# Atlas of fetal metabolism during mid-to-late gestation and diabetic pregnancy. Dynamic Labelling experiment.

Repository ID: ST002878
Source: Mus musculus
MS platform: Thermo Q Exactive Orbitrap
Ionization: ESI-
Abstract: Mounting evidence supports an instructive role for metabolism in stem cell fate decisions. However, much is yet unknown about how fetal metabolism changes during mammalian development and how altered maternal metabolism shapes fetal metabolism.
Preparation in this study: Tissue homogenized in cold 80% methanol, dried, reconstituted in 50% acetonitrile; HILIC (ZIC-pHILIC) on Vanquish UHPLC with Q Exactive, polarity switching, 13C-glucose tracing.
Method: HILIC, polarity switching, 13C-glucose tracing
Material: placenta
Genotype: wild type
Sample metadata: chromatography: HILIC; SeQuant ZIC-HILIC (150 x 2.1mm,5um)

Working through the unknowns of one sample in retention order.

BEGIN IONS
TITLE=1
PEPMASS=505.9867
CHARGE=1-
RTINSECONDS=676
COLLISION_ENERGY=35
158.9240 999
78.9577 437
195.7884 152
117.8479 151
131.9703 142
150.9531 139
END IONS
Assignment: Composition C10H15N5O13P3-; not identified further. Much of the strong signal is not assigned to this ion.

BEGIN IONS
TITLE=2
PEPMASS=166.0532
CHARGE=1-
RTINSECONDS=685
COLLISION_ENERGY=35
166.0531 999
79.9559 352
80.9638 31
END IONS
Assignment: Best ion formula, uncertain: C7H9N3P-. May be an in-source fragment.

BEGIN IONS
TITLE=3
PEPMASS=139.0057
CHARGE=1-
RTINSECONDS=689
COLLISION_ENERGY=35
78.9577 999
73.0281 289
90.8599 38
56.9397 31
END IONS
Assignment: Reads as inorganic or metal-containing ion.

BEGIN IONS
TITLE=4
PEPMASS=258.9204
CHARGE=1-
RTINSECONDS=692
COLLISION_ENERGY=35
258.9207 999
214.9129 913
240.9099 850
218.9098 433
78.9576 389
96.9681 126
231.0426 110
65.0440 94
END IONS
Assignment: Reads as inorganic or metal-containing ion.

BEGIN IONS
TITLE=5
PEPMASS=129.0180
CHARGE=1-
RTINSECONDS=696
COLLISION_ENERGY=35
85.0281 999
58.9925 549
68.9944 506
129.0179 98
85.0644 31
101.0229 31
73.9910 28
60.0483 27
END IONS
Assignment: Best ion formula, uncertain: C5H5O4-. The spectrum may be mixed.

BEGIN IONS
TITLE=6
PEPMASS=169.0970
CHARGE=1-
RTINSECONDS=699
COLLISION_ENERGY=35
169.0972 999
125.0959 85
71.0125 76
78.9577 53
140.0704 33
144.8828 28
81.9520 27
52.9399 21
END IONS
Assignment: Best ion formula, uncertain: C8H13N2O2-. The call may need more than this one scan.

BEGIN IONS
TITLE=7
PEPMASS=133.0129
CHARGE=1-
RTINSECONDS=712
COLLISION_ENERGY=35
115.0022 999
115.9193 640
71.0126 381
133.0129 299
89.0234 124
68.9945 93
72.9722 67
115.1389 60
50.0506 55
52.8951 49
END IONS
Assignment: Mass differences fit H2O to 115.0022, CO2 to 89.0234.

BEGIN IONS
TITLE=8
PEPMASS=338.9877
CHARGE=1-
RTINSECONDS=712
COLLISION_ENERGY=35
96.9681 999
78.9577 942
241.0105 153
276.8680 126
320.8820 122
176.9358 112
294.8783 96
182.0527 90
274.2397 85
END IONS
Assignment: Best ion formula, uncertain: C6H13O12P2-. The call may need more than this one scan.

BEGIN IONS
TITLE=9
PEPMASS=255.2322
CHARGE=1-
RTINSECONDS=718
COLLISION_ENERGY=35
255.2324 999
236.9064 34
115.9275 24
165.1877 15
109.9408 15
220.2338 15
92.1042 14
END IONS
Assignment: Best ion formula, uncertain: C16H31O2-.

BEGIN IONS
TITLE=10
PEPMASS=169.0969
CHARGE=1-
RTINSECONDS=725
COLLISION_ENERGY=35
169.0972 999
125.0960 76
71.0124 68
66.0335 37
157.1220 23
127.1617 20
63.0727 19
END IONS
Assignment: Best ion formula, uncertain: C8H13N2O2-. The call may need more than this one scan.

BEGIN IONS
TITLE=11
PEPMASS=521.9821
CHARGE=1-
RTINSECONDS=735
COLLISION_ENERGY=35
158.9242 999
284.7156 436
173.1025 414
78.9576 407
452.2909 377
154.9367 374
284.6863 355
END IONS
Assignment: C10H15N5O14P3-; most likely C10H16N5O14P3 as [M-H]-. No structure assigned. Much of the strong signal is not assigned to this ion.

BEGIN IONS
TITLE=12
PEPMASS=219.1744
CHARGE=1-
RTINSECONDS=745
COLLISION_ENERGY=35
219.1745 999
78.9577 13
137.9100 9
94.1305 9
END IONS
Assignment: Best ion formula, uncertain: C15H23O-.

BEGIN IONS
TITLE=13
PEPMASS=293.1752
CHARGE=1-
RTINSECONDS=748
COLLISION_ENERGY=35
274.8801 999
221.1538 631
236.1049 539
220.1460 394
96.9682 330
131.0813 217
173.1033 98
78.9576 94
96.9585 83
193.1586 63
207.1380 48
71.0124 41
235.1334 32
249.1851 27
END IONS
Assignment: C17H25O4-; most likely C17H26O4 as [M-H]-. No structure assigned. The spectrum may be mixed.
Assigned peaks: m/z 236.1049 C13H16O4-• | m/z 221.1538 C14H21O2- | m/z 220.1460 C14H20O2-•

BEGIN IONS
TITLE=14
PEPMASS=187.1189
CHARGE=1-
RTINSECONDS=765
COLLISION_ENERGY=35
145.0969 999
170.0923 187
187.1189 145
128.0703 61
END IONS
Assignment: C7H15N4O2-; most likely C7H16N4O2 as [M-H]-. No structure assigned.

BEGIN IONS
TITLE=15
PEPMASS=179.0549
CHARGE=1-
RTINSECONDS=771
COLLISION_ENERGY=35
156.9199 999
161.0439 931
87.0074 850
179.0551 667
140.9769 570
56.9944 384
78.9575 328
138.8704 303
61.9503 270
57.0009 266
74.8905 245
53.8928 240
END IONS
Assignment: Best ion formula, uncertain: C6H11O6-. A better scan would help confirm this. Much of the strong signal is not assigned to this ion. The spectrum may be mixed.
